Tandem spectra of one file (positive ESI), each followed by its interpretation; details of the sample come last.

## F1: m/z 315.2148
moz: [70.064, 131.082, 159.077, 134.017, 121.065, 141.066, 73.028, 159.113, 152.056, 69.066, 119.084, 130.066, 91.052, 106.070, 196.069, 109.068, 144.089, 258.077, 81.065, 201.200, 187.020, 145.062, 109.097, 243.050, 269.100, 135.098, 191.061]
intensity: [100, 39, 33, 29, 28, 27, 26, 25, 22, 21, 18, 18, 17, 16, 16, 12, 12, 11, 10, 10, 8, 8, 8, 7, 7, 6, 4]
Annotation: Small ions: 73.028 C3H5O2+, 70.064 C4H8N+. Possible markers: 70.064 (proline immonium). No confident formula. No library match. Elutes at 93 s.

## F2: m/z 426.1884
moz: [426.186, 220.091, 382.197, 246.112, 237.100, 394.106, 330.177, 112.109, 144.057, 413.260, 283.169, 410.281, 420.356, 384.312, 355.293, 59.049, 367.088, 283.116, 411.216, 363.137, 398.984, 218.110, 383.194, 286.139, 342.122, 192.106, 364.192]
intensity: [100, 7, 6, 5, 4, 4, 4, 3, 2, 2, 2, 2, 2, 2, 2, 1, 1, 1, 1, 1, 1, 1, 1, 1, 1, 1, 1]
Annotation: Mass differences fit CO2 to 382.197. Small ions: 59.049 C3H7O+. No confident formula. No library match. Elutes at 96 s.

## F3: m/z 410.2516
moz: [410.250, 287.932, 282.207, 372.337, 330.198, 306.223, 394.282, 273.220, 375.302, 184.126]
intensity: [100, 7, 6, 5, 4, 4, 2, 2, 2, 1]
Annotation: Composition C20H37NNaO6+; not identified further. This ion alone may not settle the call. Elutes at 129 s.

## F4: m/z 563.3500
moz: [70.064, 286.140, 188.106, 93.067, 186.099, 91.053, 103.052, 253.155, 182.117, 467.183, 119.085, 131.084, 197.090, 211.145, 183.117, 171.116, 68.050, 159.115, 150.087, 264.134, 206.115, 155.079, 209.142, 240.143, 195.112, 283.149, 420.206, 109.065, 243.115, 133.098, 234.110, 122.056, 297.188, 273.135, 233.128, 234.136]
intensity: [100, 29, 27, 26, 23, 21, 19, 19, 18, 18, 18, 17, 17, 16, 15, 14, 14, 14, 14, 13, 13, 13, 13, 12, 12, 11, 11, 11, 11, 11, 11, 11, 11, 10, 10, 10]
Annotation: Small ions: 70.064 C4H8N+, 68.050 C4H6N+. Possible markers: 70.064 (proline immonium). No confident formula. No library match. Elutes at 127 s.

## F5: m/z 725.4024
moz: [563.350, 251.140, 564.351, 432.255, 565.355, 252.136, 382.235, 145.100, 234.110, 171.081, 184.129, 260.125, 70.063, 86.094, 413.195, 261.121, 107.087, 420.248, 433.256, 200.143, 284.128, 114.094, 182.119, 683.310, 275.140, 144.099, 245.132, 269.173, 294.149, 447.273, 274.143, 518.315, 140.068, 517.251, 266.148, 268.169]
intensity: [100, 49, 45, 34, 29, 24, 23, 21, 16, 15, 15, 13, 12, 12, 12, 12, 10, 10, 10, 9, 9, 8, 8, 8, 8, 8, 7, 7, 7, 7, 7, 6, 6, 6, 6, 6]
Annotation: Mass differences fit C6H10O5 to 563.350. Small ions: 107.087 C8H11+. No confident formula. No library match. Elutes at 108 s.

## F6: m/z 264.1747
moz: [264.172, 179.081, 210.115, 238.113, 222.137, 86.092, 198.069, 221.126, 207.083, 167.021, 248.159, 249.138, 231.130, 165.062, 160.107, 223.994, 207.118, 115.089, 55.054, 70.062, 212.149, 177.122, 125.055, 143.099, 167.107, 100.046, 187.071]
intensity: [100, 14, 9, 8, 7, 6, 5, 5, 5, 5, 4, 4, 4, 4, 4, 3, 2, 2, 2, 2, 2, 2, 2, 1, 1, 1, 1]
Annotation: Tentative composition C19H22N+. A better scan would help confirm this. Elutes at 94 s.

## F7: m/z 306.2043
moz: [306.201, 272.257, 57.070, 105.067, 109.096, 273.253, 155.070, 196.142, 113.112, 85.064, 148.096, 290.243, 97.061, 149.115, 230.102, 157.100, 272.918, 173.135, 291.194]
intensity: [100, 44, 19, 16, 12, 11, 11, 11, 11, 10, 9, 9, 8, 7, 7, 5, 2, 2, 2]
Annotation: Small ions: 148.096 C6H14NO3+, 57.070 C4H9+. No confident formula. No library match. Elutes at 112 s.

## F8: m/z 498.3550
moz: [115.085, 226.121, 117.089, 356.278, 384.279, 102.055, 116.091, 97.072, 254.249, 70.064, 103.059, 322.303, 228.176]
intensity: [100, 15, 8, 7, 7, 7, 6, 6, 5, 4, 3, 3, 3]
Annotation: C26H48N3O6+; most likely C26H47N3O6 as [M+H]+. No structure assigned. A better scan would help confirm this. Confidence 0.82. Elutes at 131 s.

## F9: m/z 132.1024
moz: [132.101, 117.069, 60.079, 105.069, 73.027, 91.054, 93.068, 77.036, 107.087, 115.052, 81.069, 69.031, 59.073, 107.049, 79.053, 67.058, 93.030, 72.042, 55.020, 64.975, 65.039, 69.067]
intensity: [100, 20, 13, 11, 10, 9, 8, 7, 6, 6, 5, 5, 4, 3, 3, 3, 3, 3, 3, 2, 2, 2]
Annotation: Composition C6H14NO2+; not identified further. A better scan would help confirm this. Elutes at 98 s.

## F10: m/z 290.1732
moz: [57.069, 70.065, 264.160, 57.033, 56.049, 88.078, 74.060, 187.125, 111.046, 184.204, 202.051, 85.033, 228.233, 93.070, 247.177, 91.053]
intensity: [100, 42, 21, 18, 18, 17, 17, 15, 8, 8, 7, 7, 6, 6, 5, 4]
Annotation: C15H25NNaO3+; most likely C15H25NO3 as [M+Na]+. No structure assigned. This ion alone may not settle the call. Confidence 0.73. Elutes at 101 s.

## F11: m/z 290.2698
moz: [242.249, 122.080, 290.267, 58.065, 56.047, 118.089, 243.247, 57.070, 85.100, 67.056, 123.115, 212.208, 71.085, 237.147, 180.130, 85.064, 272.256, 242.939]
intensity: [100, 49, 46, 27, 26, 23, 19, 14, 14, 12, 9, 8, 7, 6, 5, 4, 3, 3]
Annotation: C16H36NO3+; most likely C16H35NO3 as [M+H]+. No structure assigned. Confidence 0.86. Elutes at 119 s.
Ranked candidates for C16H35NO3 [M+H]+: 0.49 N,N-bis(2-hydroxyethyl)dodecan-1-amine oxide, CCCCCCCCCCCC[N+]([O-])(CCO)CCO; 0.51 none of these

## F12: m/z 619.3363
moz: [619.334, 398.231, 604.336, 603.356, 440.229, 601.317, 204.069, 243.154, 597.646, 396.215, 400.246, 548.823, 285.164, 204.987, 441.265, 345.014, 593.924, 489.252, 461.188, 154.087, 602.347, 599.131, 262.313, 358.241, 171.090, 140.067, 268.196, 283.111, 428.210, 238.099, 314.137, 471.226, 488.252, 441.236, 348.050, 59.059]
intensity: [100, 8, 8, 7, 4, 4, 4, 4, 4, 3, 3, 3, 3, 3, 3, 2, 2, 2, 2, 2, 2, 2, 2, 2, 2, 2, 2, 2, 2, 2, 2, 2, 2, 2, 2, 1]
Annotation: Small ions: 154.087 C8H12NO2+, 59.059 C2H7N2+. No confident formula. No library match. Elutes at 108 s.

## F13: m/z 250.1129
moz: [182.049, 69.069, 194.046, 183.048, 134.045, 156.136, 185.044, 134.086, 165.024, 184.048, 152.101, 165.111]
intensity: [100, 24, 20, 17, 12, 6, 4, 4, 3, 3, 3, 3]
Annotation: Mass differences fit C5H8 to 182.049. C11H16N5S+; most likely C11H15N5S as [M+H]+. No structure assigned. Likely class: Imidazopyrimidines. A better scan would help confirm this. Confidence 0.88. Elutes at 103 s.
Ranked candidates for C11H15N5S [M+H]+: 0.22 N-(3-methylbut-2-enyl)-2-methylsulfanyl-7H-purin-6-amine, CSc1nc(NCC=C(C)C)c2[nH]cnc2n1; 0.78 none of these

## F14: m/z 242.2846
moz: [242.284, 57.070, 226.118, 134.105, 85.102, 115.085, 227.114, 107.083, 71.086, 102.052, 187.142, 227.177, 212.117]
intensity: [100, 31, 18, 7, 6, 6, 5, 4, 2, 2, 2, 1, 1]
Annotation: Composition C16H36N+; not identified further. Elutes at 130 s.

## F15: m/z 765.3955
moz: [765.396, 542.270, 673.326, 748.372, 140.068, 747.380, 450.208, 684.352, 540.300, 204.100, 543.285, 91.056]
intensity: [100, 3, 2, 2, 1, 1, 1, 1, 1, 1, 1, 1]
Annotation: Mass differences fit NH3 to 748.372, H2O to 747.380. No confident formula. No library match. Elutes at 106 s.

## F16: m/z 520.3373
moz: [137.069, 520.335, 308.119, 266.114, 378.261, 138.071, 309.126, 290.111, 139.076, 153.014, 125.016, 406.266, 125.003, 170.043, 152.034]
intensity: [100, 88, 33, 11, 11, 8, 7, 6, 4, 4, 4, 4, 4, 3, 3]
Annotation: C26H47N3NaO6+; most likely C26H47N3O6 as [M+Na]+. No structure assigned. This ion alone may not settle the call. Confidence 0.76. Elutes at 130 s.

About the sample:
Species: Antarctic bacteria
Instrument: Agilent QTOF
Study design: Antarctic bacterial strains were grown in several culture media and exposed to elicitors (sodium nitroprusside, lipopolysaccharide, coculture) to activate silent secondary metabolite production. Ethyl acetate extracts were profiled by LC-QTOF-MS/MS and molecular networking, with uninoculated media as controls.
Sample: treatment: untreated control; medium: M1
Project: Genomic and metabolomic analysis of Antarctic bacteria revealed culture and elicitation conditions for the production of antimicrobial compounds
